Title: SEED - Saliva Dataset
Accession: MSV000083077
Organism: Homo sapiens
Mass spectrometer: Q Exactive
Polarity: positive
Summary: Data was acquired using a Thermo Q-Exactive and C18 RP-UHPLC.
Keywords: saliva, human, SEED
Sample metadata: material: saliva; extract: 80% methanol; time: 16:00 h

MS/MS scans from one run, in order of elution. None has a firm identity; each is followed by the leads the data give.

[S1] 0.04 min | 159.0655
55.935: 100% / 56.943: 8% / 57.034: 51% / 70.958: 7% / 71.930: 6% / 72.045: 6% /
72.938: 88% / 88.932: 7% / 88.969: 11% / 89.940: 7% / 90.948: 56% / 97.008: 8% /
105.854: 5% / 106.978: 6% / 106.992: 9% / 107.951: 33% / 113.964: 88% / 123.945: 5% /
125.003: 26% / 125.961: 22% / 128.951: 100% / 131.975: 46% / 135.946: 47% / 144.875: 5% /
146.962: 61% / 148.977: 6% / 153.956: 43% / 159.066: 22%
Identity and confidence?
Tentative composition C7H11O4+. This scan alone may not settle the call. Much of the strong signal is not assigned to this ion.

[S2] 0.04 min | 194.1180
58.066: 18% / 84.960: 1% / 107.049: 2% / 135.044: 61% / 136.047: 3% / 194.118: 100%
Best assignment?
Tentatively (4-carboxyphenyl)methyl-trimethylazanium, C[N+](C)(C)Cc1ccc(C(=O)O)cc1 (C11H16NO2, [M]+). Estimated probability 0.58.
Ranked candidates for C11H16NO2 [M]+: (4-carboxyphenyl)methyl-trimethylazanium, C[N+](C)(C)Cc1ccc(C(=O)O)cc1 (58%); (3-carboxyphenyl)methyl-trimethylazanium, C[N+](C)(C)Cc1cccc(C(=O)O)c1 (6%); other (36%)
Peaks: 58.066 C3H8N+ (C8H8O2 lost); 135.044 C8H7O2+ (C3H9N lost); 194.118 C11H16NO2+ (precursor)

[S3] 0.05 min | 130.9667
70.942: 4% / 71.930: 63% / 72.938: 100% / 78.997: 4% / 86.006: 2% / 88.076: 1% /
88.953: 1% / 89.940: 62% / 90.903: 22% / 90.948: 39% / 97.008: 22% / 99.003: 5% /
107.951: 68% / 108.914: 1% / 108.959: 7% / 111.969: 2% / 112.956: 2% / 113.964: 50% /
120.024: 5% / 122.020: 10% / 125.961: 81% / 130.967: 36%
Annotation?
Reads as iron adduct ion (FeC2H5NO2+). Estimated probability 0.97.

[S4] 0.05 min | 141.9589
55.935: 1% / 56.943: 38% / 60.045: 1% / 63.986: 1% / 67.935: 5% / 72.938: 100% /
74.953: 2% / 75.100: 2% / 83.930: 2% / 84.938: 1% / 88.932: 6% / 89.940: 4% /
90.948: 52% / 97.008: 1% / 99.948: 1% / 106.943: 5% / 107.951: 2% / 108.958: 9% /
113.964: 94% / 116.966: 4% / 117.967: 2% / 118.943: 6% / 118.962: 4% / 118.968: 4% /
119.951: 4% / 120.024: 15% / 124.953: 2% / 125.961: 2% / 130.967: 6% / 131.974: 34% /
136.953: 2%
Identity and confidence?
Likely inorganic or metal-containing ion. Estimated probability 0.80.

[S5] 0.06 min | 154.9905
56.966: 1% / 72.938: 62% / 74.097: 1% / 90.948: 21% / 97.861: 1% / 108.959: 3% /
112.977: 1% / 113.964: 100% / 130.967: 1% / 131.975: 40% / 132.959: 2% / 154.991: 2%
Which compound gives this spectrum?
Likely inorganic or metal-containing ion. Estimated probability 0.80.

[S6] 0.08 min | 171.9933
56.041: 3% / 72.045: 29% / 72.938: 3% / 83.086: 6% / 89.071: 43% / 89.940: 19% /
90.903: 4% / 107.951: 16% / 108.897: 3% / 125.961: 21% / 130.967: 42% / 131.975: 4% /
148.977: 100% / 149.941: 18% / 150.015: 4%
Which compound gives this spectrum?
Likely inorganic or metal-containing ion. Estimated probability 0.80.

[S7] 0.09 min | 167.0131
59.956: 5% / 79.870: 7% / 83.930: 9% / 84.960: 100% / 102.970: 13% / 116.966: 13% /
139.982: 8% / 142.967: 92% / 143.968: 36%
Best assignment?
Likely inorganic or metal-containing ion. This scan alone may not settle the call. Estimated probability 0.78.

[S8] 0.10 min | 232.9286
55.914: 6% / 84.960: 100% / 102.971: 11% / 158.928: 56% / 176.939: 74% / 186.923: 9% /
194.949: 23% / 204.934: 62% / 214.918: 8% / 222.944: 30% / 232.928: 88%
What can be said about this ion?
Likely inorganic or metal-containing ion. Estimated probability 0.80.

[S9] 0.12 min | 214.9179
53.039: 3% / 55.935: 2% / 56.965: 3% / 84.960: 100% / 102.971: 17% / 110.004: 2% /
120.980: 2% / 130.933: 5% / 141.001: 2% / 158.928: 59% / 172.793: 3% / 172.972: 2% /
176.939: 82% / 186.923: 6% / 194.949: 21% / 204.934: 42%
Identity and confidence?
Likely inorganic or metal-containing ion. Estimated probability 0.80.

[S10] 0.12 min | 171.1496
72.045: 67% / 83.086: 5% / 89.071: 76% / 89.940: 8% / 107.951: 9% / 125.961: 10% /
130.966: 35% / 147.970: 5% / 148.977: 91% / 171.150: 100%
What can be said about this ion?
Tentative composition C9H19N2O+. Estimated probability 0.86.
Peaks: 72.045 C3H6NO+ (C6H13N lost); 83.086 C6H11+ (C3H8N2O lost); 89.071 C3H9N2O+ (C6H10 lost); 171.150 C9H19N2O+ (precursor)

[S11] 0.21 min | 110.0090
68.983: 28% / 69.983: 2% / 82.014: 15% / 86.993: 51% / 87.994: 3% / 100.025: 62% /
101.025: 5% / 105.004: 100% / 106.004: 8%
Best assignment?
Reads as magnesium adduct ion (MgC3H4NO2+). Estimated probability 0.96.

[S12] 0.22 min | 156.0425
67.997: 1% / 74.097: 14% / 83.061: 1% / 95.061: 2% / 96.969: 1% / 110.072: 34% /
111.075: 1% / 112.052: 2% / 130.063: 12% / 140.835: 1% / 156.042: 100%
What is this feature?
Likely inorganic or metal-containing ion. This scan alone may not settle the call. Estimated probability 0.78.

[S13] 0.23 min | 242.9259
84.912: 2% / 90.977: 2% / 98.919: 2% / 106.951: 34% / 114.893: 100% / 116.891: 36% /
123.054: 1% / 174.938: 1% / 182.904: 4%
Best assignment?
Likely inorganic or metal-containing ion. Estimated probability 0.80.

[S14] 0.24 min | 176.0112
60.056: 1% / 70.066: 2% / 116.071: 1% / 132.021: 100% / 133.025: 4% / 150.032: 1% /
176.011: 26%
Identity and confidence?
Tentative composition C7H7KNO2+. Another ion of the same compound would help confirm this. Estimated probability 0.82.
Peaks: 132.021 C6H7KN+ (CO2 lost); 176.011 C7H7KNO2+ (precursor)

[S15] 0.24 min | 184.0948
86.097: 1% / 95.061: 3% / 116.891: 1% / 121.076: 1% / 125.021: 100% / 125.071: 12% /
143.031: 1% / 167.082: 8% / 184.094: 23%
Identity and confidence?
Tentatively Carnitine, C[N+](C)(C)CC(O)CC(=O)O (C7H15NO3, [M+Na]+). Estimated probability 0.66.
Ranked candidates: Carnitine, C[N+](C)(C)CC(O)CC(=O)O as [M+Na]+ (66%); C[N+](C)(C)C(CO)CC(=O)[O-] as [M+Na]+ (in silico) (3%); other (31%)
Peaks: 125.021 C4H6NaO3+ (C3H9N lost); 184.094 C7H15NNaO3+ (precursor)

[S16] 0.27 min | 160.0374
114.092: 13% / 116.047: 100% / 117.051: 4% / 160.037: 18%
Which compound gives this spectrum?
C7H7NNaO2+; most likely C7H7NO2 as [M+Na]+. No structure assigned. Estimated probability 0.83.
Ranked candidates for C7H7NO2 [M+Na]+: 3-Methylpicolinic acid, Cc1cccnc1C(=O)O (26%); 6-methylpyridine-2-carboxylic acid, Cc1cccc(C(=O)O)n1 (6%); Methyl nicotinate, COC(=O)c1cccnc1 (3%); other (65%)
Peaks: 116.047 C6H7NNa+ (CO2 lost); 160.037 C7H7NNaO2+ (precursor)
